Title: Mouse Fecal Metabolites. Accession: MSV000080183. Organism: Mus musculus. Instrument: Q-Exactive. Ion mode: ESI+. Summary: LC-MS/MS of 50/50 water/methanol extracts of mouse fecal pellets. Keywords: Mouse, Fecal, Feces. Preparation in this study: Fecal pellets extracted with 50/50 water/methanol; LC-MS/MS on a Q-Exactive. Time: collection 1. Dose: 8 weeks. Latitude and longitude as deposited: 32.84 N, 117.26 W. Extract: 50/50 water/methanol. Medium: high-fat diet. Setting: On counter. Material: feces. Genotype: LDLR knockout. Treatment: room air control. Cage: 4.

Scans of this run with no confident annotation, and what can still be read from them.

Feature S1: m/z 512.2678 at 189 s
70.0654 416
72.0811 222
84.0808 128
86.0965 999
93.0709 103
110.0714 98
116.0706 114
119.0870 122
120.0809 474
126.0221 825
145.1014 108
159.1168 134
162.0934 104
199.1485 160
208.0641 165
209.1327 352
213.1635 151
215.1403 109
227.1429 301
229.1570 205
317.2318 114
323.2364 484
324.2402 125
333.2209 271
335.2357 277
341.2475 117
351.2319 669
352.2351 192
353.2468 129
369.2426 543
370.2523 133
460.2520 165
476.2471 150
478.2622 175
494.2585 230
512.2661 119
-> Ion formula probably C26H42NO7S+. Likely class: Steroids and steroid derivatives.
Annotated peaks: 70.0654 = C4H8N+; 72.0811 = C4H10N+; 84.0808 = C5H10N+; 86.0965 = C5H12N+; 93.0709 = C7H9+; 116.0706 = C5H10NO2+; 119.0870 = C9H11+; 120.0809 = C8H10N+; 126.0221 = C2H8NO3S+; 145.1014 = C11H13+; 159.1168 = C12H15+; 162.0934 = C7H16NOS+; 199.1485 = C15H19+; 208.0641 = C7H14NO4S+; 209.1327 = C16H17+; 213.1635 = C16H21+; 227.1429 = C16H19O+; 229.1570 = C16H21O+; 323.2364 = C23H31O+; 333.2209 = C24H29O+; 335.2357 = C24H31O+; 341.2475 = C23H33O2+; 351.2319 = C24H31O2+; 353.2468 = C24H33O2+; 369.2426 = C24H33O3+; 476.2471 = C26H38NO5S+; 494.2585 = C26H40NO6S+; 512.2661 = C26H42NO7S+ (precursor)

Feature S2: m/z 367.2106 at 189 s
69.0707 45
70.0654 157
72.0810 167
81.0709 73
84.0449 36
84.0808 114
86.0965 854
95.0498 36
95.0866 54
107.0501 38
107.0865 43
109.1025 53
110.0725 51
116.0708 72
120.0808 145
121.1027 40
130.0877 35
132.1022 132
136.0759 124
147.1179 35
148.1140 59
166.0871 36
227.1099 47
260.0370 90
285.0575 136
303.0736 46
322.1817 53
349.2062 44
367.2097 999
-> Fragments with one fitting formula: 120.0808 C8H10N+, 116.0708 C5H10NO2+, 109.1025 C8H13+, 107.0865 C8H11+, 95.0866 C7H11+, 86.0965 C5H12N+, 84.0808 C5H10N+, 81.0709 C6H9+, 72.0810 C4H10N+, 70.0654 C4H8N+, 69.0707 C5H9+. Often a marker: 120.0808 (phenylalanine immonium), 86.0965 (leucine or isoleucine immonium), 70.0654 (proline immonium); isomers are possible. No formula scored well. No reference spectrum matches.

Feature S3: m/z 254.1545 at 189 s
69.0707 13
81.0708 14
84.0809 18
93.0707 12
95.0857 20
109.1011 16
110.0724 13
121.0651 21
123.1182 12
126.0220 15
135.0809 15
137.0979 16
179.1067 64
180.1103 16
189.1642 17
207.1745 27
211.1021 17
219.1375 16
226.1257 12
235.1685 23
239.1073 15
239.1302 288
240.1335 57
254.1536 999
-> Ion formula probably C17H20NO+.
Annotated peaks: 69.0707 = C5H9+; 81.0708 = C6H9+; 84.0809 = C5H10N+; 93.0707 = C7H9+; 95.0857 = C7H11+; 109.1011 = C8H13+; 121.0651 = C8H9O+; 123.1182 = C9H15+; 135.0809 = C9H11O+; 254.1536 = C17H20NO+ (precursor)

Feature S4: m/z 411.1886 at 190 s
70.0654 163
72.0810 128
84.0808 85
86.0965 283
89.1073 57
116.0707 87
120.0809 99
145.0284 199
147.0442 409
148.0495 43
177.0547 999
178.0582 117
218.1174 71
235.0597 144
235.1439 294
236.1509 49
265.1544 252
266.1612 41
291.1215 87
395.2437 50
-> Tentatively COc1cc(C=CC(=O)NCCCCNC(=O)C=Cc2ccc(O)cc2)ccc1O (C23H26N2O5, [M+H]+).
Ranked candidates for C23H26N2O5 [M+H]+: COc1cc(C=CC(=O)NCCCCNC(=O)C=Cc2ccc(O)cc2)ccc1O (0.59); Coumaroyl feruloylputrescine, COc1cc(C=CC(=O)N(CCCCN)C(=O)C=Cc2ccc(O)cc2)ccc1O (0.09); none of these (0.32)
Annotated peaks: 70.0654 = C4H8N+; 72.0810 = C4H10N+; 84.0808 = C5H10N+; 86.0965 = C5H12N+; 89.1073 = C4H13N2+; 116.0707 = C5H10NO2+; 120.0809 = C8H10N+; 145.0284 = C9H5O2+; 147.0442 = C9H7O2+; 177.0547 = C10H9O3+; 218.1174 = C13H16NO2+; 235.0597 = C12H11O5+; 235.1439 = C13H19N2O2+; 265.1544 = C14H21N2O3+; 291.1215 = C16H19O5+

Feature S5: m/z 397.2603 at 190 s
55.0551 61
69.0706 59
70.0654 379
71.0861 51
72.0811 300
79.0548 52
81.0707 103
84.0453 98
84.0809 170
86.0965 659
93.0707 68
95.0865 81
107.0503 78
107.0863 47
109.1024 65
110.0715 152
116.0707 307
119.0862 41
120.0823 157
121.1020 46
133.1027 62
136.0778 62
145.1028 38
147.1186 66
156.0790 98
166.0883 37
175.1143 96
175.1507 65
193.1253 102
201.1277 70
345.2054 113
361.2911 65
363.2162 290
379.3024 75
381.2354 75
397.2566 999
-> Fragments with one fitting formula: 121.1020 C9H13+, 119.0862 C9H11+, 116.0707 C5H10NO2+, 109.1024 C8H13+, 107.0863 C8H11+, 107.0503 C7H7O+, 95.0865 C7H11+, 93.0707 C7H9+, 86.0965 C5H12N+, 84.0809 C5H10N+, 84.0453 C4H6NO+, 81.0707 C6H9+, 79.0548 C6H7+, 72.0811 C4H10N+, 71.0861 C5H11+, 70.0654 C4H8N+, 69.0706 C5H9+, 55.0551 C4H7+. Often a marker: 86.0965 (leucine or isoleucine immonium), 84.0809 (lysine or pipecolate immonium), 70.0654 (proline immonium); isomers are possible. No formula scored well. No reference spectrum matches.

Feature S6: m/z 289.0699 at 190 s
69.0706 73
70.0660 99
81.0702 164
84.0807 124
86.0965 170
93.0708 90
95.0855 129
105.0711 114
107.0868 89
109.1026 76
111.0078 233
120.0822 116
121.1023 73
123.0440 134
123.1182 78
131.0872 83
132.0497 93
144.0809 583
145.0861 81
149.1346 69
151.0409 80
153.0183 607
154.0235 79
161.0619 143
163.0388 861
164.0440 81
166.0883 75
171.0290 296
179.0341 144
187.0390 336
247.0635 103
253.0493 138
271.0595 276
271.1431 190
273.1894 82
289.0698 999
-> Precursor loses H2O to 271.0595, 2 H2O to 253.0493. Fragments with one fitting formula: 121.1023 C9H13+, 111.0078 C5H3O3+, 107.0868 C8H11+, 105.0711 C8H9+, 95.0855 C7H11+, 93.0708 C7H9+, 86.0965 C5H12N+, 84.0807 C5H10N+, 81.0702 C6H9+, 70.0660 C4H8N+, 69.0706 C5H9+. Often a marker: 86.0965 (leucine or isoleucine immonium); isomers are possible. Formula candidates: C10H14ClN4O4+ (score 0.22, explains 88%). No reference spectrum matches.

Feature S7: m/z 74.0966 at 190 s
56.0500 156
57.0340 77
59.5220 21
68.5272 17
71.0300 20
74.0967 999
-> Ion formula probably C4H12N+. This scan alone may not settle the call.

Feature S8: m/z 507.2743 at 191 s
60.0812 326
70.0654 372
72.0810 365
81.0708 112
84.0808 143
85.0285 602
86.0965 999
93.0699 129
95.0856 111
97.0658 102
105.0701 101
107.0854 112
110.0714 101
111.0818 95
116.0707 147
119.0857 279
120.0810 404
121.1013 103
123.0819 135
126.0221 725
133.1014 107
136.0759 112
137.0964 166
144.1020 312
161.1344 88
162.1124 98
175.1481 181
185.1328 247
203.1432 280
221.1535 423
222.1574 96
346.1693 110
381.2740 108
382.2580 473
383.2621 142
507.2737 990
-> Likely formula C23H42N2O8S ([M+H]+, ion C23H43N2O8S+).
Ranked candidates for C23H42N2O8S [M+H]+: C[N+](C)(C)CC(CC(=O)[O-])OC(=O)CCCCCCCC=CCCCC(=O)NCCS(=O)(=O)O (in silico) (0.11); none of these (0.89)
Annotated peaks: 60.0812 = C3H10N+; 70.0654 = C4H8N+; 72.0810 = C4H10N+; 81.0708 = C6H9+; 84.0808 = C5H10N+; 85.0285 = C4H5O2+; 86.0965 = C5H12N+; 93.0699 = C7H9+; 95.0856 = C7H11+; 97.0658 = C6H9O+; 105.0701 = C8H9+; 107.0854 = C8H11+; 111.0818 = C7H11O+; 116.0707 = C5H10NO2+; 119.0857 = C9H11+; 120.0810 = C8H10N+; 121.1013 = C9H13+; 123.0819 = C8H11O+; 126.0221 = C2H8NO3S+; 133.1014 = C10H13+; 136.0759 = C8H10NO+; 137.0964 = C9H13O+; 144.1020 = C7H14NO2+; 162.1124 = C7H16NO3+; 175.1481 = C13H19+; 185.1328 = C14H17+; 203.1432 = C14H19O+; 221.1535 = C14H21O2+; 346.1693 = C16H28NO5S+; 381.2740 = C21H37N2O4+; 382.2580 = C21H36NO5+; 507.2737 = C23H43N2O8S+ (precursor)

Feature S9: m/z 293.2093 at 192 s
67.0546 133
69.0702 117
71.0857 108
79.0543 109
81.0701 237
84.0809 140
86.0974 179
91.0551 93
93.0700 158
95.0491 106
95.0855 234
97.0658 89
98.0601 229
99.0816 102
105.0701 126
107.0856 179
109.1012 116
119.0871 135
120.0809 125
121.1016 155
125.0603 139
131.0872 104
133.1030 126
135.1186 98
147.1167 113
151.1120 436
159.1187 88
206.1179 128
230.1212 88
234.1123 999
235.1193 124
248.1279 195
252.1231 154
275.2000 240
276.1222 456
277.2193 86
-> Precursor loses H2O to 275.2000. Fragments with one fitting formula: 121.1016 C9H13+, 109.1012 C8H13+, 107.0856 C8H11+, 105.0701 C8H9+, 99.0816 C6H11O+, 97.0658 C6H9O+, 95.0855 C7H11+, 93.0700 C7H9+, 91.0551 C7H7+, 86.0974 C5H12N+, 84.0809 C5H10N+, 81.0701 C6H9+, 79.0543 C6H7+, 71.0857 C5H11+, 69.0702 C5H9+, 67.0546 C5H7+. Often a marker: 86.0974 (leucine or isoleucine immonium); isomers are possible. No formula scored well. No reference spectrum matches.

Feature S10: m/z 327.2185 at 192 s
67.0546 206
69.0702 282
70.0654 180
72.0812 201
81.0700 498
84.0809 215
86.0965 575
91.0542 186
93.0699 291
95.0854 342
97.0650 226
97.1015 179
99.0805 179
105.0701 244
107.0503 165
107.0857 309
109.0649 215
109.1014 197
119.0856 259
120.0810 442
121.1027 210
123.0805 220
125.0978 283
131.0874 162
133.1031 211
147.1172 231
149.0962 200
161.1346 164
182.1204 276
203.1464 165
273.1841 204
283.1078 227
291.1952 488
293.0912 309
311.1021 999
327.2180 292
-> Fragments with one fitting formula: 147.1172 C11H15+, 120.0810 C8H10N+, 119.0856 C9H11+, 109.1014 C8H13+, 107.0857 C8H11+, 107.0503 C7H7O+, 105.0701 C8H9+, 97.1015 C7H13+, 95.0854 C7H11+, 93.0699 C7H9+, 91.0542 C7H7+, 86.0965 C5H12N+, 84.0809 C5H10N+, 81.0700 C6H9+, 72.0812 C4H10N+, 70.0654 C4H8N+, 69.0702 C5H9+, 67.0546 C5H7+. Often a marker: 120.0810 (phenylalanine immonium), 91.0542 (benzyl or tropylium), 86.0965 (leucine or isoleucine immonium); isomers are possible. No formula scored well. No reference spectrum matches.

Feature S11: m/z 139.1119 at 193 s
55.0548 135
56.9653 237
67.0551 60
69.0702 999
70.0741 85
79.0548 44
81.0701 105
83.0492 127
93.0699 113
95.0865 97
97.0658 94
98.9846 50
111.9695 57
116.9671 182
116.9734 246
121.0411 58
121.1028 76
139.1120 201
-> Likely formula C9H14O ([M+H]+, ion C9H15O+).
Ranked candidates for C9H14O [M+H]+: Trans,cis-2,6-Nonadienal, CCC=CCCC=CC=O (0.06); 2-prop-2-enylcyclohexan-1-one, C=CCC1CCCCC1=O (0.04); none of these (0.90)
Annotated peaks: 55.0548 = C4H7+; 67.0551 = C5H7+; 69.0702 = C5H9+; 79.0548 = C6H7+; 81.0701 = C6H9+; 83.0492 = C5H7O+; 93.0699 = C7H9+; 95.0865 = C7H11+; 97.0658 = C6H9O+; 139.1120 = C9H15O+ (precursor)

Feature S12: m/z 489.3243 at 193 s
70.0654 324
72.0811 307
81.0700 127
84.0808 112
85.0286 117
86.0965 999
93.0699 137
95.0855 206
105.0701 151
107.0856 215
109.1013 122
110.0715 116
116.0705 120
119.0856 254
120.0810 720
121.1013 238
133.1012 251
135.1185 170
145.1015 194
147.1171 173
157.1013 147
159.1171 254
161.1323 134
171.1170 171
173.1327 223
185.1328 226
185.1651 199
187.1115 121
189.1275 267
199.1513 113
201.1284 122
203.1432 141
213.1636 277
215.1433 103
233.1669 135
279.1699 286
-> Fragments with one fitting formula: 173.1327 C13H17+, 171.1170 C13H15+, 159.1171 C12H15+, 157.1013 C12H13+, 147.1171 C11H15+, 145.1015 C11H13+, 133.1012 C10H13+, 121.1013 C9H13+, 120.0810 C8H10N+, 119.0856 C9H11+, 116.0705 C5H10NO2+, 109.1013 C8H13+, 107.0856 C8H11+, 105.0701 C8H9+, 95.0855 C7H11+, 93.0699 C7H9+, 86.0965 C5H12N+, 85.0286 C4H5O2+, 84.0808 C5H10N+, 81.0700 C6H9+, 72.0811 C4H10N+, 70.0654 C4H8N+. Often a marker: 120.0810 (phenylalanine immonium), 86.0965 (leucine or isoleucine immonium), 70.0654 (proline immonium); isomers are possible. No formula scored well. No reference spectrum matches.

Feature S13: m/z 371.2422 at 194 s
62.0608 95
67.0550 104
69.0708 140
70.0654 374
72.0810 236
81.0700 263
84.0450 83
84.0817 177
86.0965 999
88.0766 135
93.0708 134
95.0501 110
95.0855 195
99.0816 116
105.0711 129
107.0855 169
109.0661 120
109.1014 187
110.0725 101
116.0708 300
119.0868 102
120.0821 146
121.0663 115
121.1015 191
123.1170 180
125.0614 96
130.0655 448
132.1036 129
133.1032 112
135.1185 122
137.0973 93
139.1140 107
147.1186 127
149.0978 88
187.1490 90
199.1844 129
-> Fragments with one fitting formula: 137.0973 C9H13O+, 130.0655 C9H8N+, 123.1170 C9H15+, 121.1015 C9H13+, 119.0868 C9H11+, 116.0708 C5H10NO2+, 109.1014 C8H13+, 109.0661 C7H9O+, 107.0855 C8H11+, 105.0711 C8H9+, 99.0816 C6H11O+, 95.0855 C7H11+, 95.0501 C6H7O+, 93.0708 C7H9+, 88.0766 C4H10NO+, 86.0965 C5H12N+, 84.0817 C5H10N+, 84.0450 C4H6NO+, 81.0700 C6H9+, 72.0810 C4H10N+, 70.0654 C4H8N+, 69.0708 C5H9+, 67.0550 C5H7+, 62.0608 C2H8NO+. Often a marker: 130.0655 (indole methylene), 86.0965 (leucine or isoleucine immonium), 84.0817 (lysine or pipecolate immonium); isomers are possible. No formula scored well. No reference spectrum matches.

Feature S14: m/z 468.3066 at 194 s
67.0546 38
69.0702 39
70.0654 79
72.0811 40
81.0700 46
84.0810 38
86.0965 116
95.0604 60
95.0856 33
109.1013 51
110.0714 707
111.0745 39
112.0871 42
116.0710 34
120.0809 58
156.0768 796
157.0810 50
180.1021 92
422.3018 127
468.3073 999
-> Ion formula probably C24H42N3O6+. This scan alone may not settle the call.
Annotated peaks: 67.0546 = C5H7+; 69.0702 = C5H9+; 70.0654 = C4H8N+; 72.0811 = C4H10N+; 81.0700 = C6H9+; 84.0810 = C5H10N+; 86.0965 = C5H12N+; 95.0604 = C5H7N2+; 95.0856 = C7H11+; 109.1013 = C8H13+; 110.0714 = C5H8N3+; 112.0871 = C5H10N3+; 116.0710 = C5H10NO2+; 120.0809 = C8H10N+; 156.0768 = C6H10N3O2+; 180.1021 = C10H14NO2+; 422.3018 = C23H40N3O4+; 468.3073 = C24H42N3O6+ (precursor)

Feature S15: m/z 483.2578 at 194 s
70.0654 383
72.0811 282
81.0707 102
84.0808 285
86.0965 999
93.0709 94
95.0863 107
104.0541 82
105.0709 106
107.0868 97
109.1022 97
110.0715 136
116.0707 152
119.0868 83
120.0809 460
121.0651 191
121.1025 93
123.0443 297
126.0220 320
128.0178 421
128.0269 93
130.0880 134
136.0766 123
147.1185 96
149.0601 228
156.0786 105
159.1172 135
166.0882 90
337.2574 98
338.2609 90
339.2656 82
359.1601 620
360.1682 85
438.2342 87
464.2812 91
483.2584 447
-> Ion formula probably C26H35N4O5+. This ion alone may not settle the call.
Annotated peaks: 70.0654 = C4H8N+; 72.0811 = C4H10N+; 81.0707 = C6H9+; 84.0808 = C5H10N+; 86.0965 = C5H12N+; 93.0709 = C7H9+; 95.0863 = C7H11+; 105.0709 = C8H9+; 107.0868 = C8H11+; 109.1022 = C8H13+; 110.0715 = C5H8N3+; 116.0707 = C5H10NO2+; 119.0868 = C9H11+; 120.0809 = C8H10N+; 121.0651 = C8H9O+; 121.1025 = C9H13+; 123.0443 = C7H7O2+; 136.0766 = C8H10NO+; 149.0601 = C9H9O2+; 159.1172 = C12H15+; 338.2609 = C22H32N3+; 339.2656 = C24H35O+; 359.1601 = C19H23N2O5+; 483.2584 = C26H35N4O5+ (precursor)
